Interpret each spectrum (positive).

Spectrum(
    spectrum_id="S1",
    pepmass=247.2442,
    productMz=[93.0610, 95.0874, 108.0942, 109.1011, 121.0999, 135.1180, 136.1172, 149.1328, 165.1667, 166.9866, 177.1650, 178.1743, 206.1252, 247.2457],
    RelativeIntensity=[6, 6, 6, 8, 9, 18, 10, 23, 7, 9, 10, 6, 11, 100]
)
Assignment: Ion formula probably C18H31+. May be an in-source fragment. Retention time: 9.8 min.

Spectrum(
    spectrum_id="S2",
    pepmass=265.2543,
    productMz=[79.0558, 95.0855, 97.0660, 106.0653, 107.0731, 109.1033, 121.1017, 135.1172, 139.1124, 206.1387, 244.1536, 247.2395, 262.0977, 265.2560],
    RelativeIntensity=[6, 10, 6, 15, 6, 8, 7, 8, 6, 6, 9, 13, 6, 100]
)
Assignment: Ion formula probably C18H33O+. May be an in-source fragment. Retention time: 9.8 min.

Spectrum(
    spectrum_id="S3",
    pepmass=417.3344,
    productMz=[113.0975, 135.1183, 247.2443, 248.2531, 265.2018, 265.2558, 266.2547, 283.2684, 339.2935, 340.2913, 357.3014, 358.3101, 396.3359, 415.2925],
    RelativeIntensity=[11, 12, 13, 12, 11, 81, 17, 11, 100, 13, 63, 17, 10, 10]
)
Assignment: Fragments with one fitting formula: 135.1183 C10H15+. Tentative formulas, best first: C22H45N2O5+, score 0.12. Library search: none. Retention time: 9.9 min.

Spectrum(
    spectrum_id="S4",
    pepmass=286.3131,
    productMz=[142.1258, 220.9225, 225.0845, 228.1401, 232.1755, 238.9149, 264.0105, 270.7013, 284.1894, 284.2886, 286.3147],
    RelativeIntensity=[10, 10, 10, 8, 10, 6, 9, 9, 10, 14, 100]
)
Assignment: Ion formula probably C18H40NO+. A better scan would help confirm this. Retention time: 10.2 min.

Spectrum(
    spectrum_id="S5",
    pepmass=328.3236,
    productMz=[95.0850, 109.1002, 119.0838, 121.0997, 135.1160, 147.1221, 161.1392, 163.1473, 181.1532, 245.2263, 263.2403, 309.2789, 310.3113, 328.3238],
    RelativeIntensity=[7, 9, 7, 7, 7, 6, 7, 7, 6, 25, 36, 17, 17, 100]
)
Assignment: Ion formula probably C20H42NO2+. Retention time: 10.0 min.

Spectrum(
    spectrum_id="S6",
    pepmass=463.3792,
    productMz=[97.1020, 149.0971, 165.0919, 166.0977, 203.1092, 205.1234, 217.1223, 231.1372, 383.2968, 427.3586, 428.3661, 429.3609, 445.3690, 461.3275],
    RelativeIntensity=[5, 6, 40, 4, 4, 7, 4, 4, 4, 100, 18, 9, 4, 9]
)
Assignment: [M+H]+ of C29H50O4; a weak lead is Cc1c(C)c2c(c(C)c1O)CCC(C)(CCCC(C)CCCC(C)(O)CCCC(C)(C)O)O2 or something close to it. Class: Prenol lipids. Retention time: 10.1 min.
Structure candidates for C29H50O4 [M+H]+, most likely first: Cc1c(C)c2c(c(C)c1O)CCC(C)(CCCC(C)CCCC(C)(O)CCCC(C)(C)O)O2: 0.37; CC1=C(C)C(=O)C(CCC(C)(O)CCCC(C)CCCC(C)CCCC(C)(C)O)=C(C)C1=O: 0.10; Cc1c(C)c2c(c(C)c1O)CCC(C)(CCCC(C)CC(O)CC(C)CCCC(C)(C)O)O2: 0.09; Cc1c(C)c2c(c(C)c1O)CC(O)C(C)(CCCC(C)CCCC(C)CCCC(C)CO)O2 (in silico): 0.04; something else: 0.40
Assigned peaks: 97.1020: C7H13+; 149.0971: C10H13O+; 165.0919: C10H13O2+; 205.1234: C13H17O2+; 231.1372: C15H19O2+; 383.2968: C26H39O2+ (loss of C3H12O2); 427.3586: C29H47O2+ (loss of 2 H2O); 445.3690: C29H49O3+ (loss of H2O)

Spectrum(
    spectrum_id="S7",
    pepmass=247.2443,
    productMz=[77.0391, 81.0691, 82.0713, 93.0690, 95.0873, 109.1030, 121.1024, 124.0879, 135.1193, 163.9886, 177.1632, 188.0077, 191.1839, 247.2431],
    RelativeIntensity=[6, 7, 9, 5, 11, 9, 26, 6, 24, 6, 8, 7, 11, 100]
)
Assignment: Ion formula probably C18H31+. A better scan would help confirm this. Retention time: 9.9 min.

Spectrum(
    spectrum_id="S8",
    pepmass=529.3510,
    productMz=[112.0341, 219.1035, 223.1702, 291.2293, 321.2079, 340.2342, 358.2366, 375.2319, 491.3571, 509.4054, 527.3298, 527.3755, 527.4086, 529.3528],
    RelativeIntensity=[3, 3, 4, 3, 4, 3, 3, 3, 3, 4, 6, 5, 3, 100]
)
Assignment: Ion formula probably C30H50NaO6+. A better scan would help confirm this. Retention time: 10.1 min.

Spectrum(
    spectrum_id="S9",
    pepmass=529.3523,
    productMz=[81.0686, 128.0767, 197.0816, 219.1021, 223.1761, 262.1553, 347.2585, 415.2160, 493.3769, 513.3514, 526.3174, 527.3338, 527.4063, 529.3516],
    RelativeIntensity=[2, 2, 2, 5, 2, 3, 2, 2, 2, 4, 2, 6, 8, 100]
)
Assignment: Ion formula probably C30H50NaO6+. A better scan would help confirm this. Retention time: 10.0 min.

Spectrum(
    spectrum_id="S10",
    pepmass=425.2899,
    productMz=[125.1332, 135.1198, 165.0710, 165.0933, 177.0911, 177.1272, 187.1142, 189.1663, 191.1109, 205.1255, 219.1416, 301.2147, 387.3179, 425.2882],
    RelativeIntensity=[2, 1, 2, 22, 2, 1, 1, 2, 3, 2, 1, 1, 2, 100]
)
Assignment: Ion formula probably C24H41O6+. A better scan would help confirm this. Retention time: 10.1 min.
Assigned peaks: 125.1332: C9H17+; 165.0710: C13H9+; 165.0933: C10H13O2+; 177.0911: C11H13O2+; 177.1272: C12H17O+; 187.1142: C13H15O+; 189.1663: C14H21+; 425.2882: C24H41O6+ precursor

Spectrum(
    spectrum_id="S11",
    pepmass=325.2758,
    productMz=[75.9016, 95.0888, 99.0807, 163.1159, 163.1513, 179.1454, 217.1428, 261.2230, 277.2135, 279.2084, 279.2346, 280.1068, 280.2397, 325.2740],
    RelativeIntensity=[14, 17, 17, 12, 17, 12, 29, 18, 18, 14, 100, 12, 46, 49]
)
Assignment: Ion formula probably C20H37O3+. A better scan would help confirm this. Retention time: 10.1 min.
Assigned peaks: 99.0807: C6H11O+; 179.1454: C12H19O+; 261.2230: C18H29O+ (loss of C2H8O2); 279.2346: C18H31O2+ (loss of C2H6O); 325.2740: C20H37O3+ precursor

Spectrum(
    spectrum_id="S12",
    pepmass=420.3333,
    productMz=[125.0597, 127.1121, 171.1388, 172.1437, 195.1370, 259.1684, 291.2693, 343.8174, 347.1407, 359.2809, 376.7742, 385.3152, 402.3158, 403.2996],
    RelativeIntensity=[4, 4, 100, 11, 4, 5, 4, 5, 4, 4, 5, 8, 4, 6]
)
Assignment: Tentatively Triethylene glycol bis(2-ethylhexanoate), CCCCC(CC)C(=O)OCCOCCOCCOC(=O)C(CC)CCCC (C22H42O6, [M+NH4]+). A better scan would help confirm this. Retention time: 10.1 min.
Structure candidates for C22H42O6 [M+NH4]+, most likely first: Triethylene glycol bis(2-ethylhexanoate), CCCCC(CC)C(=O)OCCOCCOCCOC(=O)C(CC)CCCC: 0.54; something else: 0.46
Assigned peaks: 127.1121: C8H15O+; 171.1388: C10H19O2+; 359.2809: C20H39O5+ (loss of C2H7NO)

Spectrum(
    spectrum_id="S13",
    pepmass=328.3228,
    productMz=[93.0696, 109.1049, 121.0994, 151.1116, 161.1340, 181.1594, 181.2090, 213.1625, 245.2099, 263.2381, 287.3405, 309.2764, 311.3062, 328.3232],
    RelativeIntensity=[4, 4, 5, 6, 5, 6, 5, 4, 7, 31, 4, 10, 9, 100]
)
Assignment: Composition C20H42NO2+; not identified further. A better scan would help confirm this. Retention time: 10.0 min.

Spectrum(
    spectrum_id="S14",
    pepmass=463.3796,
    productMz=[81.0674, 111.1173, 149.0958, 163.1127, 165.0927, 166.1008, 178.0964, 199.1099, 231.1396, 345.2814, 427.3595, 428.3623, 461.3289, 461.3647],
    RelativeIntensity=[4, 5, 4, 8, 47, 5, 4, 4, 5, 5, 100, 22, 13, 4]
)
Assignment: [M+H]+ of C29H50O4; a weak lead is Cc1c(C)c2c(c(C)c1O)CCC(C)(CCCC(C)CCCC(C)(O)CCCC(C)(C)O)O2 or something close to it. Class: Prenol lipids. Retention time: 10.1 min.
Structure candidates for C29H50O4 [M+H]+, most likely first: Cc1c(C)c2c(c(C)c1O)CCC(C)(CCCC(C)CCCC(C)(O)CCCC(C)(C)O)O2: 0.37; CC1=C(C)C(=O)C(CCC(C)(O)CCCC(C)CCCC(C)CCCC(C)(C)O)=C(C)C1=O: 0.10; Cc1c(C)c2c(c(C)c1O)CCC(C)(CCCC(C)CC(O)CC(C)CCCC(C)(C)O)O2: 0.09; Cc1c(C)c2c(c(C)c1O)CC(O)C(C)(CCCC(C)CCCC(C)CCCC(C)CO)O2 (in silico): 0.04; something else: 0.40
Assigned peaks: 111.1173: C8H15+; 149.0958: C10H13O+; 163.1127: C11H15O+; 165.0927: C10H13O2+; 231.1396: C15H19O2+; 345.2814: C23H37O2+; 427.3595: C29H47O2+ (loss of 2 H2O)

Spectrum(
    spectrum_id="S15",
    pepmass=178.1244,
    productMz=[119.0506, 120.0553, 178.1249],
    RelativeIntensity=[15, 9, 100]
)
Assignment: Ion formula probably C11H16NO+. A better scan would help confirm this. Retention time: 10.1 min.
Assigned peaks: 119.0506: C8H7O+ (loss of C3H9N); 178.1249: C11H16NO+ precursor

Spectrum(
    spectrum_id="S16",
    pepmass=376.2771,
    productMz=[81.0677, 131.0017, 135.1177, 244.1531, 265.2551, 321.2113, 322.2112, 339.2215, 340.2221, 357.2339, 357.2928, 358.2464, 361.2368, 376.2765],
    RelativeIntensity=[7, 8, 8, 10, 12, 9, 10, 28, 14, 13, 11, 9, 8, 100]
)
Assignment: Fragments with one fitting formula: 135.1177 C10H15+. Formula: undetermined. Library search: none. Retention time: 10.1 min.

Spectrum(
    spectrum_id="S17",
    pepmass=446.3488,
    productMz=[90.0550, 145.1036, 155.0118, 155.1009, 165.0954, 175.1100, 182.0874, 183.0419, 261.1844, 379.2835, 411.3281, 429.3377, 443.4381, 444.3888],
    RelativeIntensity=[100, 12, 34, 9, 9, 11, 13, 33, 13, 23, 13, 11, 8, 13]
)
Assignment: Ion formula probably C24H48NO6+. A better scan would help confirm this. Retention time: 10.0 min.

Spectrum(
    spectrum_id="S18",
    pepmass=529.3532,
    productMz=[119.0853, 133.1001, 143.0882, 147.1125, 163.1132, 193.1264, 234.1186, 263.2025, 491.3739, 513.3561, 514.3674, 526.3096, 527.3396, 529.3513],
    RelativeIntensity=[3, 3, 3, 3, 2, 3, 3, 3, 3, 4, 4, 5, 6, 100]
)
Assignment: Ion formula probably C30H50NaO6+. A better scan would help confirm this. Retention time: 10.1 min.

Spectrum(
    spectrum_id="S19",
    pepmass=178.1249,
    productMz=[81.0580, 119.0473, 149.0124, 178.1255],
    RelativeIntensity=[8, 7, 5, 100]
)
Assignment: Ion formula probably C11H16NO+. A better scan would help confirm this. Retention time: 10.1 min.

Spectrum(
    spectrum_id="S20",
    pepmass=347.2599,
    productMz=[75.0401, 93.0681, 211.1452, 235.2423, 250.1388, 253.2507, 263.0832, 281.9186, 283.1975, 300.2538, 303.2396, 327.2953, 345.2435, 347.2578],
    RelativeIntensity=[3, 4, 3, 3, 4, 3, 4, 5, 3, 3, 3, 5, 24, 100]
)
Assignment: Ion formula probably C20H36NaO3+. A better scan would help confirm this. Retention time: 10.1 min.

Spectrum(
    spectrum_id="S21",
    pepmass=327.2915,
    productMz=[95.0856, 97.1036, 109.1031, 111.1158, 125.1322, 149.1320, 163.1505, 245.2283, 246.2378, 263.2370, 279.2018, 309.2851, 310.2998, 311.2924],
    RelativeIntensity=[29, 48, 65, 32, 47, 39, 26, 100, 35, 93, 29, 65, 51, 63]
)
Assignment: Ion formula probably C20H39O3+. Retention time: 9.9 min.

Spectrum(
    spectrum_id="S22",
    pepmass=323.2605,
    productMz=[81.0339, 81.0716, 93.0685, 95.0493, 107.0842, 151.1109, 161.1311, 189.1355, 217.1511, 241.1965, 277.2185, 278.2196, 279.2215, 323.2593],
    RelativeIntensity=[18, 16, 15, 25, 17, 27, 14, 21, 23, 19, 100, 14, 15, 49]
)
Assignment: Ion formula probably C20H35O3+. Retention time: 9.9 min.
Assigned peaks: 81.0339: C5H5O+; 81.0716: C6H9+; 95.0493: C6H7O+; 241.1965: C18H25+ (loss of C2H10O3); 277.2185: C18H29O2+ (loss of C2H6O); 323.2593: C20H35O3+ precursor

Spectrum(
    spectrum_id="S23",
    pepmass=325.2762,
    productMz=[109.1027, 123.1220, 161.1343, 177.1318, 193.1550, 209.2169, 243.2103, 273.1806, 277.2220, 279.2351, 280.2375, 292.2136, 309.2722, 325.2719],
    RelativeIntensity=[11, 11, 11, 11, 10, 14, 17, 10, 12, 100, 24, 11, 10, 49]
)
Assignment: Ion formula probably C20H37O3+. A better scan would help confirm this. Retention time: 10.1 min.
Assigned peaks: 109.1027: C8H13+; 161.1343: C12H17+; 243.2103: C18H27+ (loss of C2H10O3); 279.2351: C18H31O2+ (loss of C2H6O); 325.2719: C20H37O3+ precursor

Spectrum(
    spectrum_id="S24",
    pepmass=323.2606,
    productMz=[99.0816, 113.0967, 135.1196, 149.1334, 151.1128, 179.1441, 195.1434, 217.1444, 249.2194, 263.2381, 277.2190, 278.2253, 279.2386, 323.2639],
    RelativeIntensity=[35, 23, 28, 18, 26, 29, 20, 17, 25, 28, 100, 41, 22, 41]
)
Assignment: Ion formula probably C20H35O3+. Retention time: 9.8 min.
Assigned peaks: 99.0816: C6H11O+; 113.0967: C7H13O+; 149.1334: C11H17+; 151.1128: C10H15O+; 179.1441: C12H19O+; 263.2381: C18H31O+ (loss of C2H4O2); 277.2190: C18H29O2+ (loss of C2H6O)

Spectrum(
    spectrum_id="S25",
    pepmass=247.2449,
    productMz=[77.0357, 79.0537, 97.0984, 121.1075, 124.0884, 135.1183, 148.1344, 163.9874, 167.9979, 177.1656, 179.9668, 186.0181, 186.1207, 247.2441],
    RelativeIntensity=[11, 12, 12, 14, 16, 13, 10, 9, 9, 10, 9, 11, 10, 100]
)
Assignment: Composition C18H31+; not identified further. A better scan would help confirm this. Retention time: 9.9 min.

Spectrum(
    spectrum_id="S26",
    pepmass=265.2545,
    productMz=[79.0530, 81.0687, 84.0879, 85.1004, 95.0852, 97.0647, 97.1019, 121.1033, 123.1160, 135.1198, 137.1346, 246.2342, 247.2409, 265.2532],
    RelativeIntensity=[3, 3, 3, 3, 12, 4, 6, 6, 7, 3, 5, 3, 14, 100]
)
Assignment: Composition C18H33O+; not identified further. May be an in-source fragment. Retention time: 9.8 min.

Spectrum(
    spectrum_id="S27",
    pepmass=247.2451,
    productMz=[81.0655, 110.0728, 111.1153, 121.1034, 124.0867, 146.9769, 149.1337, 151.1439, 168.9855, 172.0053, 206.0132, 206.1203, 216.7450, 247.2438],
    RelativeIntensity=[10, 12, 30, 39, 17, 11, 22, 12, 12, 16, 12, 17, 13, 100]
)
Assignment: Ion formula probably C18H31+. A better scan would help confirm this. Much of the strong signal is not assigned to this ion. Retention time: 9.9 min.

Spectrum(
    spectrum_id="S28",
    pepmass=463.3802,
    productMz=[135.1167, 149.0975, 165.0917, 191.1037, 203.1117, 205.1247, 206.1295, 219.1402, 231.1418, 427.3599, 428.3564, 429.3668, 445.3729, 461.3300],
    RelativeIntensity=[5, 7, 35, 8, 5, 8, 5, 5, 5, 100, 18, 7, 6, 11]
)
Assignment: [M+H]+ of C29H50O4; a weak lead is Cc1c(C)c2c(c(C)c1O)CCC(C)(CCCC(C)CCCC(C)(O)CCCC(C)(C)O)O2 or something close to it. Class: Prenol lipids. Retention time: 10.1 min.
Structure candidates for C29H50O4 [M+H]+, most likely first: Cc1c(C)c2c(c(C)c1O)CCC(C)(CCCC(C)CCCC(C)(O)CCCC(C)(C)O)O2: 0.37; CC1=C(C)C(=O)C(CCC(C)(O)CCCC(C)CCCC(C)CCCC(C)(C)O)=C(C)C1=O: 0.10; Cc1c(C)c2c(c(C)c1O)CCC(C)(CCCC(C)CC(O)CC(C)CCCC(C)(C)O)O2: 0.09; Cc1c(C)c2c(c(C)c1O)CC(O)C(C)(CCCC(C)CCCC(C)CCCC(C)CO)O2 (in silico): 0.04; something else: 0.40
Assigned peaks: 135.1167: C10H15+; 149.0975: C10H13O+; 165.0917: C10H13O2+; 205.1247: C13H17O2+; 219.1402: C14H19O2+; 427.3599: C29H47O2+ (loss of 2 H2O); 445.3729: C29H49O3+ (loss of H2O)

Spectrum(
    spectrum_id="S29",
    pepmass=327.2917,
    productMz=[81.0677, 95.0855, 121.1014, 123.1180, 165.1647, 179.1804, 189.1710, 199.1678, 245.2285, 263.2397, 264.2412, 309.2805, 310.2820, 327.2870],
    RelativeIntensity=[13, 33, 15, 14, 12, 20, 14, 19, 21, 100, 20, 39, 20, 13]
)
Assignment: C20H39O3+; most likely C20H38O3 as [M+H]+. No structure assigned. Class: Fatty Acyls. Retention time: 9.9 min.
Assigned peaks: 95.0855: C7H11+; 121.1014: C9H13+; 123.1180: C9H15+; 165.1647: C12H21+; 179.1804: C13H23+; 245.2285: C18H29+ (loss of C2H10O3); 263.2397: C18H31O+ (loss of C2H8O2); 309.2805: C20H37O2+ (loss of H2O)

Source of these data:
Organism or sample type: Mus musculus
Instrument: maXis
Treatment: high-fat diet
Antibiotics: none
Material: feces
Strain: C57Bl/6
Genotype: Cd8a knockout
Extract: ethanol-water (9:1)
Health: NASH, HCC, CD8KO
Method: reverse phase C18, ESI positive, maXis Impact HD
Time: 11 months
Dataset: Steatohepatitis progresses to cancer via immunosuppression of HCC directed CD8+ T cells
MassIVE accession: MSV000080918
